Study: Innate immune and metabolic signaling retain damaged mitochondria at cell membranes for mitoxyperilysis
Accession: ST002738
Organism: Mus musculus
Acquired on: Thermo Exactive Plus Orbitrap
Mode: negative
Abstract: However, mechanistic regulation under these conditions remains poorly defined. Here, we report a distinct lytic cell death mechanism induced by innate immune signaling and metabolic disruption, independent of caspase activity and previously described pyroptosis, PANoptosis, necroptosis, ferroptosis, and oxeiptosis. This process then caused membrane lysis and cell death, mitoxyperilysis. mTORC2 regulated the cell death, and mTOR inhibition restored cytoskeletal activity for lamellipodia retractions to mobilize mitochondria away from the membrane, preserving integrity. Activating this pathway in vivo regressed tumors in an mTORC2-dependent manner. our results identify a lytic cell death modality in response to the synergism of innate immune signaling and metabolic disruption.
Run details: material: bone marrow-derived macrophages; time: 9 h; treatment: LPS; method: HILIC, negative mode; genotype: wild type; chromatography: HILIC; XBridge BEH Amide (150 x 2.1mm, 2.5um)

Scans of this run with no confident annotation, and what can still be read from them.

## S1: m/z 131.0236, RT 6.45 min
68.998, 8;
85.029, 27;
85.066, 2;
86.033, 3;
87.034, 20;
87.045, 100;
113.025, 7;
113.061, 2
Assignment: Fragments with one fitting formula: 85.029 C4H5O2-. The spectrum may be mixed.

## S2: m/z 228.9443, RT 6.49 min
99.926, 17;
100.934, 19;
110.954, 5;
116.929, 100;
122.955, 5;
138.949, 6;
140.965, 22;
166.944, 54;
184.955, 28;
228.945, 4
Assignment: Reads as inorganic or metal-containing ion.

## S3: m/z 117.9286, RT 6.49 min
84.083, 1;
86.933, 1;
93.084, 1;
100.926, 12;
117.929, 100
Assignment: Reads as inorganic or metal-containing ion.

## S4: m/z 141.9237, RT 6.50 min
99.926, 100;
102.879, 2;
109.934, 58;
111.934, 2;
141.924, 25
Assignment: Reads as inorganic or metal-containing ion.

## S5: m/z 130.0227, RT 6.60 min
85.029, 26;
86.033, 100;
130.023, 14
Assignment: The ion is C5H5O4-. What was isolated is the M+1 isotope of that ion.

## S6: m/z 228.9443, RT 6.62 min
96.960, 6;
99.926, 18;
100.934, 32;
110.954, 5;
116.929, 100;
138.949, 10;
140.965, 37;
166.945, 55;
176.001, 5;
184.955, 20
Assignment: Reads as inorganic or metal-containing ion.

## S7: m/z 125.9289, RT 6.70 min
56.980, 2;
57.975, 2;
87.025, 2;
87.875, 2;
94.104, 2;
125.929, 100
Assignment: Reads as inorganic or metal-containing ion. The spectrum may be mixed.

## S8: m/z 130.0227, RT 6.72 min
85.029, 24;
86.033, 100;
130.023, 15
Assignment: The ion is C5H5O4-. What was isolated is the M+1 isotope of that ion.

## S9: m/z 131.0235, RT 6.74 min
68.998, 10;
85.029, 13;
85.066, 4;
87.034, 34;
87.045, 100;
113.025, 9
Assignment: Mass differences fit CO2 to 87.034. Fragments with one fitting formula: 85.029 C4H5O2-. The spectrum may be mixed.

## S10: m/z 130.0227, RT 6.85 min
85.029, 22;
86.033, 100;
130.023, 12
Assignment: The ion is C5H5O4-. What was isolated is the M+1 isotope of that ion.

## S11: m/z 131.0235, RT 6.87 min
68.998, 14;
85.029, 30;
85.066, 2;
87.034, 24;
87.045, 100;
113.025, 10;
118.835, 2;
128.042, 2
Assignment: Fragments with one fitting formula: 85.029 C4H5O2-. The spectrum may be mixed.

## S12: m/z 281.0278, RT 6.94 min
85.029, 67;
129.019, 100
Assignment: Candidate ion formulas, none certain: C5H14O11P- 0.63. Assuming C5H14O11P-: fragment formulas: 129.019 C5H5O4-, 85.029 C4H5O2-.

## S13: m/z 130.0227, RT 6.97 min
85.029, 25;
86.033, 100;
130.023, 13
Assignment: The ion is C5H5O4-. What was isolated is the M+1 isotope of that ion.

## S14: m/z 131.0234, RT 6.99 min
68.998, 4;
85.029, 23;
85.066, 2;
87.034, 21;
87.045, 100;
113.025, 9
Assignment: Fragments with one fitting formula: 85.029 C4H5O2-. The spectrum may be mixed.

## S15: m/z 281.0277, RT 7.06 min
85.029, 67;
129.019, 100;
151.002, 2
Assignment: Fragments with one fitting formula: 129.019 C5H5O4-, 85.029 C4H5O2-.

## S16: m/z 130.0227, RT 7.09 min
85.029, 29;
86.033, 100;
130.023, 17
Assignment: The ion is C5H5O4-. What was isolated is the M+1 isotope of that ion.

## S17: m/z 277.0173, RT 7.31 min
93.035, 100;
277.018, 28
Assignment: Likely formula C13H10O5S ([M-H]-, ion C13H9O5S-). A better scan would help confirm this.
Candidates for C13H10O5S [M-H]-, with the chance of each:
- 2-phenoxycarbonylbenzenesulfonic acid, O=C(Oc1ccccc1)c1ccccc1S(=O)(=O)O, p=33%
- 4-phenoxycarbonylbenzenesulfonic acid, O=C(Oc1ccccc1)c1ccc(S(=O)(=O)O)cc1, p=6%
- something else, p=61%
Peak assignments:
- 93.035: C6H5O-
- 277.018: C13H9O5S- precursor

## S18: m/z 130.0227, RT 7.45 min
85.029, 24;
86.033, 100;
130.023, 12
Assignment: The ion is C5H5O4-. What was isolated is the M+1 isotope of that ion.

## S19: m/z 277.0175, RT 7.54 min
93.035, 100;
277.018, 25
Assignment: Likely formula C13H10O5S ([M-H]-, ion C13H9O5S-). A better scan would help confirm this.
Candidates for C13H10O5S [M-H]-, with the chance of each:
- 2-phenoxycarbonylbenzenesulfonic acid, O=C(Oc1ccccc1)c1ccccc1S(=O)(=O)O, p=33%
- 4-phenoxycarbonylbenzenesulfonic acid, O=C(Oc1ccccc1)c1ccc(S(=O)(=O)O)cc1, p=6%
- something else, p=61%
Peak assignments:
- 93.035: C6H5O-
- 277.018: C13H9O5S- precursor

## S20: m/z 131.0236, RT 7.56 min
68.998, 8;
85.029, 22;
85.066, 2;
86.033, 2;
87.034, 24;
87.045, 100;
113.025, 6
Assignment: Fragments with one fitting formula: 85.029 C4H5O2-. The spectrum may be mixed.

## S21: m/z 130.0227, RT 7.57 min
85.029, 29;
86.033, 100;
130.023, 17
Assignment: The ion is C5H5O4-. What was isolated is the M+1 isotope of that ion.

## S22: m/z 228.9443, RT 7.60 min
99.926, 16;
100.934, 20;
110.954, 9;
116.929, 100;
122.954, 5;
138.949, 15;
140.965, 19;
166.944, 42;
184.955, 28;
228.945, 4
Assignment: Reads as inorganic or metal-containing ion.

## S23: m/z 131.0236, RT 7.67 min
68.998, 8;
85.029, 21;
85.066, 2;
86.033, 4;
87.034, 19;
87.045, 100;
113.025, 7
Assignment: Mass differences fit CO2 to 87.034. Fragments with one fitting formula: 85.029 C4H5O2-.

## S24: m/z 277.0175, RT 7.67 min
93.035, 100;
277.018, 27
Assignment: Likely formula C13H10O5S ([M-H]-, ion C13H9O5S-).
Candidates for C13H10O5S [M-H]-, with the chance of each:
- 2-phenoxycarbonylbenzenesulfonic acid, O=C(Oc1ccccc1)c1ccccc1S(=O)(=O)O, p=28%
- 4-phenoxycarbonylbenzenesulfonic acid, O=C(Oc1ccccc1)c1ccc(S(=O)(=O)O)cc1, p=8%
- something else, p=64%
Peak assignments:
- 93.035: C6H5O-
- 277.018: C13H9O5S- precursor

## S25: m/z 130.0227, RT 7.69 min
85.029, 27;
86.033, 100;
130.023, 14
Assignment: The ion is C5H5O4-. What was isolated is the M+1 isotope of that ion.

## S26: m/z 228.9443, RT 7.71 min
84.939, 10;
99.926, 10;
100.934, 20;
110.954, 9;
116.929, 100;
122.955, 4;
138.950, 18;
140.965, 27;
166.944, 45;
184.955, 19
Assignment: Reads as inorganic or metal-containing ion.

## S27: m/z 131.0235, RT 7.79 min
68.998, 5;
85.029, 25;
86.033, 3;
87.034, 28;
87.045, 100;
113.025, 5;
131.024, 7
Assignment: Fragments with one fitting formula: 85.029 C4H5O2-. The spectrum may be mixed.

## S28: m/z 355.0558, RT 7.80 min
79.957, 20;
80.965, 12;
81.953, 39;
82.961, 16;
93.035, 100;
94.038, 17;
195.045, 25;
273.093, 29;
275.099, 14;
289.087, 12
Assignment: Fragments with one fitting formula: 93.035 C6H5O-. Often a marker: 93.035 (phenolate); isomers are possible. The spectrum may be mixed.

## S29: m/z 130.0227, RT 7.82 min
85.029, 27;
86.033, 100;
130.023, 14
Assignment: The ion is C5H5O4-. What was isolated is the M+1 isotope of that ion.

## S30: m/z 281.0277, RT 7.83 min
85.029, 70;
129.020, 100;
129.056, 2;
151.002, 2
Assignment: Fragments with one fitting formula: 129.020 C5H5O4-, 85.029 C4H5O2-. Candidate ion formulas, none certain: C8H13N2O5S2- 0.24.

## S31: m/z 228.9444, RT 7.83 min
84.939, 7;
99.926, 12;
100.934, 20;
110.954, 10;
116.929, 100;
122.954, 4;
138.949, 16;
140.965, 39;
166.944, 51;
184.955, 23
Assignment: Reads as inorganic or metal-containing ion.

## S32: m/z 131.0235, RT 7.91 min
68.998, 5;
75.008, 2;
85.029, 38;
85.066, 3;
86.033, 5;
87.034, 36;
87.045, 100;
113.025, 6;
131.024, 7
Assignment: Mass differences fit CO2 to 87.034. Fragments with one fitting formula: 85.029 C4H5O2-.

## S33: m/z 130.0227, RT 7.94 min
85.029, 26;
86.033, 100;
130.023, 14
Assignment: The ion is C5H5O4-. What was isolated is the M+1 isotope of that ion.

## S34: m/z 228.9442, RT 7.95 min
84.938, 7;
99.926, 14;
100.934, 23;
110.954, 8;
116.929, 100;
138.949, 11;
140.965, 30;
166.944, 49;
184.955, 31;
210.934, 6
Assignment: Reads as inorganic or metal-containing ion.
